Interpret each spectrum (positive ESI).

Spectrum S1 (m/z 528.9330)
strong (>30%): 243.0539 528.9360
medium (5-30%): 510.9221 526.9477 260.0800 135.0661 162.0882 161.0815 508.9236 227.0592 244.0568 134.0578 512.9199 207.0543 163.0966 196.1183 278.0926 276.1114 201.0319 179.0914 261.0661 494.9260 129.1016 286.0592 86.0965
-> Mass differences fit H2O to 510.9221. Low-mass fragments fit 135.0661 C6H7N4+, 86.0965 C5H12N+. It comes off at 5.2 min.

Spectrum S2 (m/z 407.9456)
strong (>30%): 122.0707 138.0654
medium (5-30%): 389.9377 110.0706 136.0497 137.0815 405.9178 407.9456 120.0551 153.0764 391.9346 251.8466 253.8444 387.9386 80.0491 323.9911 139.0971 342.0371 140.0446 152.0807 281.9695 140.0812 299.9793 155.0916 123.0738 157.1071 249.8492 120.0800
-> Mass differences fit HF to 387.9386. Low-mass fragments fit 140.0812 C6H10N3O+, 140.0446 C5H6N3O2+, 139.0971 C6H11N4+, 138.0654 C6H8N3O+, 122.0707 C6H8N3+, 120.0800 C8H10N+, 120.0551 C6H6N3+, 110.0706 C5H8N3+, 80.0491 C5H6N+. It comes off at 5.2 min.

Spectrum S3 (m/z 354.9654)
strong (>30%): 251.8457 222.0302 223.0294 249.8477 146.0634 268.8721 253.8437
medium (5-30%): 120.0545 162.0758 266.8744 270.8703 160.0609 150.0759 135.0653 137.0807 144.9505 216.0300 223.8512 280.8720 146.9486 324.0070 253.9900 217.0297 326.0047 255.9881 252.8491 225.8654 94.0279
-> Low-mass fragments fit 150.0759 C5H12NO4+, 137.0807 C5H13O4+. It comes off at 5.9 min.

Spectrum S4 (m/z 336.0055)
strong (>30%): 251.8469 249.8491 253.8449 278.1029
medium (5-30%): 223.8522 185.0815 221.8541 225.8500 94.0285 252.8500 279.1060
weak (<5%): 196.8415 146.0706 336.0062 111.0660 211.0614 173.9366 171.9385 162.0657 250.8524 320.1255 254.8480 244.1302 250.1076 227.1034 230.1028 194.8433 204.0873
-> Reads as inorganic or metal-containing ion. A better scan would help confirm this. Confidence 0.70. It comes off at 5.4 min.

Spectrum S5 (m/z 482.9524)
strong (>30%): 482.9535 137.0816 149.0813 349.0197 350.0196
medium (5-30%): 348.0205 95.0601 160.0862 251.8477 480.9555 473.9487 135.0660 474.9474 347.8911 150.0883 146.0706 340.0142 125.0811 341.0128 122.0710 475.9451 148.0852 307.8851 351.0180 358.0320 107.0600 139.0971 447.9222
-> Low-mass fragments fit 160.0862 C9H10N3+, 146.0706 C8H8N3+, 139.0971 C6H11N4+, 135.0660 C6H7N4+, 122.0710 C6H8N3+, 107.0600 C6H7N2+, 95.0601 C5H7N2+. It comes off at 5.4 min.

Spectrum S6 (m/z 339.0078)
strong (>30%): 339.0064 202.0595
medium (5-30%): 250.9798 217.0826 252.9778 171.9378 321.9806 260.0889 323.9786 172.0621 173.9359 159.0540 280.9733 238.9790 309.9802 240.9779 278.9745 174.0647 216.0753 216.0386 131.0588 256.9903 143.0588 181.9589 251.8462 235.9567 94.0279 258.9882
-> Mass differences fit NH3 to 321.9806. It comes off at 5.9 min.

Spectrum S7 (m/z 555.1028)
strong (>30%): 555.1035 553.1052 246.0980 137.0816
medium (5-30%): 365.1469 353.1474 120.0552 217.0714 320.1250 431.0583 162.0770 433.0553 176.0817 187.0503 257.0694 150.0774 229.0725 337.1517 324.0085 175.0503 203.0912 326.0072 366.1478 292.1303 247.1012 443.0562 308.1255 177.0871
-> Low-mass fragments fit 162.0770 C7H8N5+, 150.0774 C6H8N5+, 120.0552 C6H6N3+. It comes off at 5.1 min.

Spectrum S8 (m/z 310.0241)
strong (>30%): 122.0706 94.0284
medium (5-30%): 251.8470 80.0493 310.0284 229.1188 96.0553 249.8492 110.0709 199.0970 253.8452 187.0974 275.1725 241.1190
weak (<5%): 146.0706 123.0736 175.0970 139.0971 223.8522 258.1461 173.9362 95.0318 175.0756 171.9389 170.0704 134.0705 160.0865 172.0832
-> Tentative formulas, best first: C10H8N5O5S+ 0.16. Low-mass fragments fit 96.0553 C4H6N3+, 94.0284 C5H4NO+, 80.0493 C5H6N+. It comes off at 5.2 min.

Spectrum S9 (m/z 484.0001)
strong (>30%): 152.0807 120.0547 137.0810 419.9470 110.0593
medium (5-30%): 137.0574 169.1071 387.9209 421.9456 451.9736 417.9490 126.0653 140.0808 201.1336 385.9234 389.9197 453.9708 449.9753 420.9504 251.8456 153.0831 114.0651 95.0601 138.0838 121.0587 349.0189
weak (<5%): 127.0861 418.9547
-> Tentative formulas, best first: C20H16BrNNaO7+ 0.12. Mass differences fit CH4O to 451.9736. Low-mass fragments fit 126.0653 C5H8N3O+, 95.0601 C5H7N2+. It comes off at 6.0 min.

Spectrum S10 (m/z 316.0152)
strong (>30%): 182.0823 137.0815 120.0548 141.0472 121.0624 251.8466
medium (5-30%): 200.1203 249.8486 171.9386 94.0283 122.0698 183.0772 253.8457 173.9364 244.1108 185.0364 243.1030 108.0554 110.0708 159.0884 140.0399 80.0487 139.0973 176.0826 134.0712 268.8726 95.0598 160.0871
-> Low-mass fragments fit 110.0708 C5H8N3+, 108.0554 C5H6N3+, 95.0598 C5H7N2+, 94.0283 C5H4NO+, 80.0487 C5H6N+. It comes off at 5.2 min.

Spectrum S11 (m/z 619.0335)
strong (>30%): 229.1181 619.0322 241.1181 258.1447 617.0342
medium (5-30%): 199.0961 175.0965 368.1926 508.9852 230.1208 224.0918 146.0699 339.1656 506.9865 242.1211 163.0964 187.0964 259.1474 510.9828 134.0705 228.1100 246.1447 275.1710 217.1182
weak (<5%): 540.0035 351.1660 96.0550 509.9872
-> Low-mass fragments fit 163.0964 C7H15O4+, 134.0705 C7H8N3+. It comes off at 5.3 min.

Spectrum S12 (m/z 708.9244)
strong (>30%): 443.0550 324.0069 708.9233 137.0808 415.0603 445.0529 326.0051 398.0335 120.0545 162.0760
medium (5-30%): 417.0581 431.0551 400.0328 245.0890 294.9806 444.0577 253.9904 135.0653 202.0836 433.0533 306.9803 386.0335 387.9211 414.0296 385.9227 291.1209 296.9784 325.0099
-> Low-mass fragments fit 162.0760 C6H12NO4+, 137.0808 C5H13O4+. It comes off at 5.9 min.

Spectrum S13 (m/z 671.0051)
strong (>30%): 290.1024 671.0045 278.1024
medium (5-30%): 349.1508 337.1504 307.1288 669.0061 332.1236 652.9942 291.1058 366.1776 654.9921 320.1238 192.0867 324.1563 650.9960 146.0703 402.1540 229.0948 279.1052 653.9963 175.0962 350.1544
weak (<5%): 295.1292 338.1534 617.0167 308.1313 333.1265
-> Mass differences fit H2O to 652.9942. Low-mass fragments fit 146.0703 C8H8N3+. It comes off at 5.3 min.

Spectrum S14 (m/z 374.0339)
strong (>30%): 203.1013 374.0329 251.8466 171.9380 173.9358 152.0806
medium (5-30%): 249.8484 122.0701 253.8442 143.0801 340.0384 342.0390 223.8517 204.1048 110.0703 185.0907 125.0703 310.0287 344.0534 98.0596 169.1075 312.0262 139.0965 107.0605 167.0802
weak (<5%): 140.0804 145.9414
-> Low-mass fragments fit 169.1075 C7H13N4O+, 107.0605 C6H7N2+, 98.0596 C5H8NO+. It comes off at 5.3 min.

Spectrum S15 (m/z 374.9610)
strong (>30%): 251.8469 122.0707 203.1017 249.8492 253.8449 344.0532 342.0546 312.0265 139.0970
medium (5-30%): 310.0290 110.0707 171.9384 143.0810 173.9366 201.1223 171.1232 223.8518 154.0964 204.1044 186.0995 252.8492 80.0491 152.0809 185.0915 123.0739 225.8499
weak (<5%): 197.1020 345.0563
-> Low-mass fragments fit 171.1232 C7H15N4O+, 152.0809 C7H10N3O+, 143.0810 C6H11N2O2+, 139.0970 C6H11N4+, 122.0707 C6H8N3+, 110.0707 C5H8N3+, 80.0491 C5H6N+. It comes off at 5.2 min.

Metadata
Organism or sample type: Stylissa (sponge)
Study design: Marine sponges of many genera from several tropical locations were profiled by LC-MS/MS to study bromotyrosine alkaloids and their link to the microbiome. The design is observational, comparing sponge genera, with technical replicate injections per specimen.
This injection: setting: Guam; extract: dichloromethane-methanol (1:1); material: frozen sponge tissue; method: C18 reversed phase, positive ESI, Bruker ImpactII Qq-TOF
Project: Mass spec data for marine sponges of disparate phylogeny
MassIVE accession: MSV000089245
